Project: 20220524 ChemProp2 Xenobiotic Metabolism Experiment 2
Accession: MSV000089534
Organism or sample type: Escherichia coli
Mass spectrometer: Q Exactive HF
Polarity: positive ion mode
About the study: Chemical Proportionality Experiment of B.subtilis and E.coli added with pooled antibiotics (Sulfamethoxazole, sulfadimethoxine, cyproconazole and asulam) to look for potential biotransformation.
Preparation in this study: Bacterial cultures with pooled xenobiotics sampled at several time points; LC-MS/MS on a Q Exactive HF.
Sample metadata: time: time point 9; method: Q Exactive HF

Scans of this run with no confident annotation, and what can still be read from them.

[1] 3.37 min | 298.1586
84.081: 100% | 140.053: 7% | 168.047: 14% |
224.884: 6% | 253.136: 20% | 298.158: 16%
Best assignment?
Ranked ion formulas (unconfirmed): C14H24N3O2S+ (60% of fragment height); C22H20N+ (37% of fragment height). By mass alone: 84.081 C5H10N+. Commonly read as 84.081 (lysine or pipecolate immonium), though other structures fit.

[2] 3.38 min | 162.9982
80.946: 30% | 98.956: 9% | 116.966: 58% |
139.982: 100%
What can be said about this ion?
Likely inorganic or metal-containing ion.

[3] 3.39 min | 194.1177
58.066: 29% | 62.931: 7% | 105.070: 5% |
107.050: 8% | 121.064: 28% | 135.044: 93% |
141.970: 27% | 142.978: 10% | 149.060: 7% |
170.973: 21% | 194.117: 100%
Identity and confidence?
Tentatively (4-carboxyphenyl)methyl-trimethylazanium, C[N+](C)(C)Cc1ccc(C(=O)O)cc1 (C11H16NO2, [M]+).
Peak assignments: 58.066 C3H8N+ (C8H8O2 lost) | 105.070 C8H9+ (C3H7NO2 lost) | 107.050 C7H7O+ (C4H9NO lost) | 121.064 C8H9O+ (C3H7NO lost) | 135.044 C8H7O2+ (C3H9N lost) | 149.060 C9H9O2+ (C2H7N lost) | 194.117 C11H16NO2+ (precursor)
Chance of each structure for C11H16NO2 [M]+: 52% (4-carboxyphenyl)methyl-trimethylazanium, C[N+](C)(C)Cc1ccc(C(=O)O)cc1 | 6% (3-carboxyphenyl)methyl-trimethylazanium, C[N+](C)(C)Cc1cccc(C(=O)O)c1 | 42% none of these

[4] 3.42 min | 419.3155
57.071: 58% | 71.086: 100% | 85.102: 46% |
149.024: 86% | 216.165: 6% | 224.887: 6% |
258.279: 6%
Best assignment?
Ion C26H43O4+, likely [M+H]+ of C26H42O4; structure open. Class: Benzene and substituted derivatives.
Peak assignments: 57.071 C4H9+ | 71.086 C5H11+ | 85.102 C6H13+ | 149.024 C8H5O3+
Chance of each structure for C26H42O4 [M+H]+: 30% Diisononyl phthalate, CC(C)CCCCCCOC(=O)c1ccccc1C(=O)OCCCCCCC(C)C | 5% Bis(3,5,5-trimethylhexyl) phthalate, CC(CCOC(=O)c1ccccc1C(=O)OCCC(C)CC(C)(C)C)CC(C)(C)C | 3% bis(2,4-dimethylheptyl) benzene-1,2-dicarboxylate, CCCC(C)CC(C)COC(=O)c1ccccc1C(=O)OCC(C)CC(C)CCC | 62% none of these

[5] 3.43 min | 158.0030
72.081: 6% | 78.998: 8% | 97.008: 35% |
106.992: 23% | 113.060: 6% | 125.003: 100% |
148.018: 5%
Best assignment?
Not annotated.

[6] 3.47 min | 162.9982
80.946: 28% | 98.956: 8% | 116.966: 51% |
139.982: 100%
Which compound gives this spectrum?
Likely inorganic or metal-containing ion.

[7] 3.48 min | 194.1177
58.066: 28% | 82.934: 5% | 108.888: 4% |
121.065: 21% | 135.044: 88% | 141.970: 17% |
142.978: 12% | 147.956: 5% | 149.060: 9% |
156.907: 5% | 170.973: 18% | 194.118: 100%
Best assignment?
Ion formula C11H16NO2+; adduct and structure open. A better scan would help confirm this.
Peak assignments: 58.066 C3H8N+ (C8H8O2 lost) | 121.065 C8H9O+ (C3H7NO lost) | 135.044 C8H7O2+ (C3H9N lost) | 149.060 C9H9O2+ (C2H7N lost) | 194.118 C11H16NO2+ (precursor)

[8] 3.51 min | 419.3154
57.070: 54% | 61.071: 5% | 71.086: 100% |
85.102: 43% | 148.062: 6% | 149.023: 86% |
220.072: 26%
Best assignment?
Ion C26H43O4+, likely [M+H]+ of C26H42O4; structure open. Class: Benzene and substituted derivatives.
Peak assignments: 57.070 C4H9+ | 71.086 C5H11+ | 85.102 C6H13+ | 149.023 C8H5O3+
Chance of each structure for C26H42O4 [M+H]+: 30% Diisononyl phthalate, CC(C)CCCCCCOC(=O)c1ccccc1C(=O)OCCCCCCC(C)C | 5% Bis(3,5,5-trimethylhexyl) phthalate, CC(CCOC(=O)c1ccccc1C(=O)OCCC(C)CC(C)(C)C)CC(C)(C)C | 3% bis(2,4-dimethylheptyl) benzene-1,2-dicarboxylate, CCCC(C)CC(C)COC(=O)c1ccccc1C(=O)OCC(C)CC(C)CCC | 62% none of these

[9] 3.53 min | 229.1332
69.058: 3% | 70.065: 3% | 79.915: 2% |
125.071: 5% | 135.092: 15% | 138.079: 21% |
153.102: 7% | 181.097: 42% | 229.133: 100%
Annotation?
Ion C14H17N2O+, likely [M+H]+ of C14H16N2O; structure open. A better scan would help confirm this.
Peak assignments: 70.065 C4H8N+ (C10H9NO lost) | 125.071 C6H9N2O+ (C8H8 lost) | 135.092 C8H11N2+ (C6H6O lost) | 138.079 C7H10N2O+• | 153.102 C8H13N2O+ (C6H4 lost) | 229.133 C14H17N2O+ (precursor)
Chance of each structure for C14H16N2O [M+H]+: 10% 2-(3,6-dimethylpyrazin-2-yl)-1-phenylethanol, Cc1cnc(C)c(CC(O)c2ccccc2)n1 | 90% none of these

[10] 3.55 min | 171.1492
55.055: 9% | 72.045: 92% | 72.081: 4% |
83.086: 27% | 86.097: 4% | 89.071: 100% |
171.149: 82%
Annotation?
Ion C9H19N2O+, likely [M+H]+ of C9H18N2O; structure open.
Peak assignments: 55.055 C4H7+ (C5H12N2O lost) | 72.045 C3H6NO+ (C6H13N lost) | 72.081 C4H10N+ (C5H9NO lost) | 83.086 C6H11+ (C3H8N2O lost) | 86.097 C5H12N+ (C4H7NO lost) | 89.071 C3H9N2O+ (C6H10 lost) | 171.149 C9H19N2O+ (precursor)
Chance of each structure for C9H18N2O [M+H]+: 28% 3-Cyclohexyl-1,1-dimethylurea, CN(C)C(=O)NC1CCCCC1 | 72% none of these

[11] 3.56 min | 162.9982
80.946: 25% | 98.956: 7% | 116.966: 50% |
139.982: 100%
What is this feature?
Likely inorganic or metal-containing ion.

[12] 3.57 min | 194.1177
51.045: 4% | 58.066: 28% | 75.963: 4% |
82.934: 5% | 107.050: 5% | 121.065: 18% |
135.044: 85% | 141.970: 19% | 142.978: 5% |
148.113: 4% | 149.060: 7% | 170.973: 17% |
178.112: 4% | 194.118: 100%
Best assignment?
Tentatively (4-carboxyphenyl)methyl-trimethylazanium, C[N+](C)(C)Cc1ccc(C(=O)O)cc1 (C11H16NO2, [M]+).
Peak assignments: 58.066 C3H8N+ (C8H8O2 lost) | 107.050 C7H7O+ (C4H9NO lost) | 121.065 C8H9O+ (C3H7NO lost) | 135.044 C8H7O2+ (C3H9N lost) | 148.113 C10H14N+ (CH2O2 lost) | 149.060 C9H9O2+ (C2H7N lost) | 194.118 C11H16NO2+ (precursor)
Chance of each structure for C11H16NO2 [M]+: 53% (4-carboxyphenyl)methyl-trimethylazanium, C[N+](C)(C)Cc1ccc(C(=O)O)cc1 | 6% (3-carboxyphenyl)methyl-trimethylazanium, C[N+](C)(C)Cc1cccc(C(=O)O)c1 | 41% none of these

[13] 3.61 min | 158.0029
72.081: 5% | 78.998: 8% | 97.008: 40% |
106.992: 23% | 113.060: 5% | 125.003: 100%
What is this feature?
Unassigned.

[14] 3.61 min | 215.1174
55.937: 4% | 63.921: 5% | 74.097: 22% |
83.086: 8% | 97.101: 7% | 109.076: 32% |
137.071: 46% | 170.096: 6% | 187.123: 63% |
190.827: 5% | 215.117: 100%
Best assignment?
Ion C13H15N2O+, likely [M+H]+ of C13H14N2O; structure open. A better scan would help confirm this.
Peak assignments: 83.086 C6H11+ (C7H4N2O lost) | 109.076 C6H9N2+ (C7H6O lost) | 137.071 C7H9N2O+ (C6H6 lost) | 170.096 C12H12N+ (CH3NO lost) | 187.123 C12H15N2+ (CO lost) | 215.117 C13H15N2O+ (precursor)

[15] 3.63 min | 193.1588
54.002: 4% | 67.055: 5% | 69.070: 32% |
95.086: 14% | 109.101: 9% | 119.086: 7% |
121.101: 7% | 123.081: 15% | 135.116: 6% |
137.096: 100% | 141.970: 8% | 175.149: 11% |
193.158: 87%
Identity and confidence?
Tentatively Ionone, CC(=O)C=CC1C(C)=CCCC1(C)C (C13H20O, [M+H]+).
Peak assignments: 67.055 C5H7+ (C8H14O lost) | 69.070 C5H9+ (C8H12O lost) | 95.086 C7H11+ (C6H10O lost) | 109.101 C8H13+ (C5H8O lost) | 119.086 C9H11+ (C4H10O lost) | 121.101 C9H13+ (C4H8O lost) | 123.081 C8H11O+ (C5H10 lost) | 135.116 C10H15+ (C3H6O lost) | 137.096 C9H13O+ (C4H8 lost) | 175.149 C13H19+ (H2O lost) | 193.158 C13H21O+ (precursor)
Chance of each structure for C13H20O [M+H]+: 54% Ionone, CC(=O)C=CC1C(C)=CCCC1(C)C | 6% Cycloionone, CC1=CC=C2C(C)(C)CCCC2(C)O1 | 40% none of these
